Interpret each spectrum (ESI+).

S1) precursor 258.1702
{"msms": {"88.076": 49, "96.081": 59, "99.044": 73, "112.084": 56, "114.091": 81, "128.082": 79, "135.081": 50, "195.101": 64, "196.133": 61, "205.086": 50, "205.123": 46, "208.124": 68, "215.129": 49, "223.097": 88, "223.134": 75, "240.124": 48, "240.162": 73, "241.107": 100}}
Best ion formula, uncertain: C13H24NO4+. RT = 255 s.
Peak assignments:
88.076 C4H10NO+
96.081 C6H10N+
99.044 C5H7O2+
114.091 C6H12NO+
135.081 C9H11O+
195.101 C11H15O3+ (loss of C2H9NO)
196.133 C11H18NO2+ (loss of C2H6O2)
205.123 C13H17O2+ (loss of 2 H2O + NH3)
215.129 C11H19O4+ (loss of C2H5N)
223.134 C13H19O3+ (loss of H2O + NH3)

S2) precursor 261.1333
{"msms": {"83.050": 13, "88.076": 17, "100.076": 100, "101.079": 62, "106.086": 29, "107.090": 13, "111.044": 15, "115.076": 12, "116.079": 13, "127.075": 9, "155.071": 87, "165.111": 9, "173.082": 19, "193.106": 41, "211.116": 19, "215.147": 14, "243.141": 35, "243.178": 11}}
The ion is C12H21O6+. A better scan would help confirm this. RT = 257 s

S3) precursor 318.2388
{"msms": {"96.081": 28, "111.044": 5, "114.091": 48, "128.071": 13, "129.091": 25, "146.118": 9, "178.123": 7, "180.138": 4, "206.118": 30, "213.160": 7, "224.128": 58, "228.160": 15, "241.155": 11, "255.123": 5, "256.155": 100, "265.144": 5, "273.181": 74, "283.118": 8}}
Mass differences fit C2H7N to 273.181. By mass alone: 146.118 C7H16NO2+, 128.071 C6H10NO2+, 114.091 C6H12NO+, 96.081 C6H10N+. Formula: undetermined. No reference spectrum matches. RT = 258 s

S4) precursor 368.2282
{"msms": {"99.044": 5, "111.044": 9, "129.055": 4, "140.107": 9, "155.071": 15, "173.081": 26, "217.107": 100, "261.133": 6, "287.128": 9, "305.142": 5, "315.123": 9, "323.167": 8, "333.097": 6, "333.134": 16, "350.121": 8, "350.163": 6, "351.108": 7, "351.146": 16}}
The ion is C16H34NO8+. Some main peaks are unassigned, so the spectrum may be mixed. RT = 258 s

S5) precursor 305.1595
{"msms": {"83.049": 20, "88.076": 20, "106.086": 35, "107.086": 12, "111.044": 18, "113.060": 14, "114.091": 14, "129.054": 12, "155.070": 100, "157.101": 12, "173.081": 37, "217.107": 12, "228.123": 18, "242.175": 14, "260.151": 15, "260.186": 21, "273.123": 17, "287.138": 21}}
C14H25O7+; most likely C14H24O7 as [M+H]+. No structure assigned. A better scan would help confirm this. RT = 262 s.
Candidates, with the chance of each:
1,4,7,10,13-pentaoxacyclononadecane-14,19-dione, O=C1CCCCC(=O)OCCOCCOCCOCCO1 as [M+H]+, p=30%
bis[2-(2-hydroxyethoxy)ethyl] hexanedioate, O=C(CCCCC(=O)OCCOCCO)OCCOCCO as [M+H-H2O]+, p=7%
not listed, p=63%
Peak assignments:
83.049 C5H7O+
107.086 C8H11+
111.044 C6H7O2+
113.060 C6H9O2+
129.054 C6H9O3+
155.070 C8H11O3+
157.101 C12H13+
173.081 C8H13O4+
217.107 C10H17O5+ (loss of C4H8O2)

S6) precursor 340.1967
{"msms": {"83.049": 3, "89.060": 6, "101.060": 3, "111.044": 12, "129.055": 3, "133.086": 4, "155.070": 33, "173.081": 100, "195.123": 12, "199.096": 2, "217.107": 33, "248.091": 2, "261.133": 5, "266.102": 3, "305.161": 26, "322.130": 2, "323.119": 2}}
[M+NH4]+ of C14H26O8; a weak lead is O=C(O)CCCCC(=O)OCCOCCOCCOCCO or something close to it. RT = 262 s.
Candidates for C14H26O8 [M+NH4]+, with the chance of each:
O=C(O)CCCCC(=O)OCCOCCOCCOCCO, p=27%
bis[2-(2-hydroxyethoxy)ethyl] hexanedioate, O=C(CCCCC(=O)OCCOCCO)OCCOCCO, p=6%
not listed, p=67%
Peak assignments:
89.060 C4H9O2+
111.044 C6H7O2+
133.086 C6H13O3+
155.070 C8H11O3+
173.081 C8H13O4+
195.123 C8H19O5+
261.133 C12H21O6+ (loss of C2H9NO2)
305.161 C14H25O7+ (loss of H2O + NH3)

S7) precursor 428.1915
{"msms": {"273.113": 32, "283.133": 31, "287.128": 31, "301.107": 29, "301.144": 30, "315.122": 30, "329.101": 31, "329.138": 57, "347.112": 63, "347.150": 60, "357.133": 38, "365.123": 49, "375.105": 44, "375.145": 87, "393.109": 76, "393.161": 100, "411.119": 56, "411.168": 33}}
C20H30NO9+; most likely C20H26O9 as [M+NH4]+. No structure assigned. RT = 264 s.
Peak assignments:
283.133 C18H19O3+
287.128 C17H19O4+
301.107 C17H17O5+
301.144 C18H21O4+
315.122 C18H19O5+
329.101 C18H17O6+ (loss of C2H13NO3)
329.138 C19H21O5+ (loss of CH9NO4)
347.112 C18H19O7+ (loss of C2H11NO2)
347.150 C19H23O6+ (loss of CH7NO3)
357.133 C20H21O6+ (loss of H9NO3)
365.123 C18H21O8+ (loss of C2H9NO)
375.145 C20H23O7+ (loss of 2 H2O + NH3)

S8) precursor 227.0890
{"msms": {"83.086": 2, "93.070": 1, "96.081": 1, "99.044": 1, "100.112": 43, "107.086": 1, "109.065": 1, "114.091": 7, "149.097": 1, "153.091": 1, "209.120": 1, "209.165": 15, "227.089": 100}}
The ion is C9H16NaO5+. This ion alone may not settle the call. RT = 264 s

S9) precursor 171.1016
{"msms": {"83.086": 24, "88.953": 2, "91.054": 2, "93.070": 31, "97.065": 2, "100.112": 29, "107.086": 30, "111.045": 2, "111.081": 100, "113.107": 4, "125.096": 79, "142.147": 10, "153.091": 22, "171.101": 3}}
C9H15O3+; most likely C9H14O3 as [M+H]+. No structure assigned. Likely class: Lactones. RT = 268 s.
Peak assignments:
83.086 C6H11+ (loss of C3H4O3)
93.070 C7H9+ (loss of C2H6O3)
107.086 C8H11+ (loss of CH2O2 + H2O)
111.081 C7H11O+ (loss of C2H4O2)
125.096 C8H13O+ (loss of CH2O2)
153.091 C9H13O2+ (loss of H2O)
171.101 precursor

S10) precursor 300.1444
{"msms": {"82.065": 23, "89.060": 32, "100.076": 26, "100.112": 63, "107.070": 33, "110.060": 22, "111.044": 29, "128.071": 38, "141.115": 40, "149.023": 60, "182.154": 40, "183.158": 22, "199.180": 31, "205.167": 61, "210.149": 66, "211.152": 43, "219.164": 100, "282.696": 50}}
The ion is C14H22NO6+. A better scan would help confirm this. RT = 270 s.
Peak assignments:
89.060 C4H9O2+
107.070 C4H11O3+
111.044 C6H7O2+
149.023 C8H5O3+
182.154 C11H20NO+
210.149 C12H20NO2+ (loss of C2H2O4)

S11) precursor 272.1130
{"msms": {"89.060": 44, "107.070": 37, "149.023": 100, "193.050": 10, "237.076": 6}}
Tentatively 2-[2-(2-hydroxyethoxy)ethoxycarbonyl]benzoic acid, O=C(O)c1ccccc1C(=O)OCCOCCO (C12H14O6, [M+NH4]+). Likely class: Benzene and substituted derivatives. RT = 270 s.
Candidates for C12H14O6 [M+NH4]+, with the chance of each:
2-[2-(2-hydroxyethoxy)ethoxycarbonyl]benzoic acid, O=C(O)c1ccccc1C(=O)OCCOCCO, p=65%
not listed, p=35%
Peak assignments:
89.060 C4H9O2+
107.070 C4H11O3+
149.023 C8H5O3+
193.050 C10H9O4+ (loss of C2H9NO2)
237.076 C12H13O5+ (loss of H2O + NH3)

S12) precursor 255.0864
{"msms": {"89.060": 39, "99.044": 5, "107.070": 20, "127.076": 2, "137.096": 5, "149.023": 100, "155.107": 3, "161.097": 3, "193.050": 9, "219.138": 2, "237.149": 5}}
Tentatively 2-[2-(2-hydroxyethoxy)ethoxycarbonyl]benzoic acid, O=C(O)c1ccccc1C(=O)OCCOCCO (C12H14O6, [M+H]+). Likely class: Benzene and substituted derivatives. RT = 270 s.
Candidates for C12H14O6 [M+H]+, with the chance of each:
2-[2-(2-hydroxyethoxy)ethoxycarbonyl]benzoic acid, O=C(O)c1ccccc1C(=O)OCCOCCO, p=57%
bis(2-hydroxyethyl) benzene-1,2-dicarboxylate, O=C(OCCO)c1ccccc1C(=O)OCCO, p=5%
not listed, p=38%
Peak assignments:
89.060 C4H9O2+
99.044 C5H7O2+
107.070 C4H11O3+
137.096 C9H13O+
149.023 C8H5O3+
193.050 C10H9O4+ (loss of C2H6O2)

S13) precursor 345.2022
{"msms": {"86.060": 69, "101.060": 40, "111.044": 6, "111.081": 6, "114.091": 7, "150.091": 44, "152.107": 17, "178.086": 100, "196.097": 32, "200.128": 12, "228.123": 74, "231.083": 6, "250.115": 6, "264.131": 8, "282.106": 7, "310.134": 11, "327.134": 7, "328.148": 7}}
C16H29N2O6+; most likely C16H28N2O6 as [M+H]+. No structure assigned. Likely class: Carboxylic acids and derivatives. RT = 272 s.
Candidates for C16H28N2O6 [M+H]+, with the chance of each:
O=C(O)CCCNC(=O)CCCCCCC(=O)NCCCC(=O)O, p=24%
COC(=O)CCCNC(=O)CCCCC(=O)NCCCC(=O)OC (in silico), p=5%
CC(C)C(NC(=O)CCCCC(=O)NC(C(=O)O)C(C)C)C(=O)O, p=3%
not listed, p=68%
Peak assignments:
86.060 C4H8NO+
101.060 C5H9O2+
111.044 C6H7O2+
111.081 C7H11O+
114.091 C6H12NO+
150.091 C9H12NO+
152.107 C9H14NO+
178.086 C10H12NO2+
196.097 C10H14NO3+
200.128 C10H18NO3+
228.123 C11H18NO4+

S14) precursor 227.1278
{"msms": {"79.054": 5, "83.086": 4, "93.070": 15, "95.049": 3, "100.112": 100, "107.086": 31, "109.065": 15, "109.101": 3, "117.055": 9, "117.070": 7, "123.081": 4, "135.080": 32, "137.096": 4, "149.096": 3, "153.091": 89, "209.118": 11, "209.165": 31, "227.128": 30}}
The ion is C12H19O4+. May be an in-source fragment. RT = 273 s.
Peak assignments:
79.054 C6H7+
93.070 C7H9+
107.086 C8H11+
109.065 C7H9O+
117.055 C5H9O3+
117.070 C9H9+
135.080 C9H11O+ (loss of C3H8O3)
137.096 C9H13O+ (loss of C3H6O3)
153.091 C9H13O2+ (loss of C3H6O2)
209.118 C12H17O3+ (loss of H2O)
227.128 precursor

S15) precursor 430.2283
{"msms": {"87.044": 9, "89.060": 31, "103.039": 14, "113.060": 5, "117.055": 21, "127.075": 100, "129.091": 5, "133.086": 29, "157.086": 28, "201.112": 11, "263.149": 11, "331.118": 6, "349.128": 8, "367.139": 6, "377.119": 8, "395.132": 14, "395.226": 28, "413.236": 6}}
Tentatively COC(=O)COCCOCCOCCOCCOCCOCCOCC(=O)O (C17H32O11, [M+NH4]+). A better scan would help confirm this. RT = 273 s.
Candidates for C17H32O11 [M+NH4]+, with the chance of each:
COC(=O)COCCOCCOCCOCCOCCOCCOCC(=O)O, p=52%
not listed, p=48%
Peak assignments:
87.044 C4H7O2+
89.060 C4H9O2+
103.039 C4H7O3+
113.060 C6H9O2+
117.055 C5H9O3+
127.075 C7H11O2+
129.091 C7H13O2+
133.086 C6H13O3+
157.086 C8H13O3+
201.112 C10H17O4+
263.149 C12H23O6+

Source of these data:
Source given for the study: environmental samples
Mass spectrometer: Q Exactive
Setting: coral reef
Material: reef water dissolved organic matter
Dataset: Moorea2021 Diel PearlJam Recharge
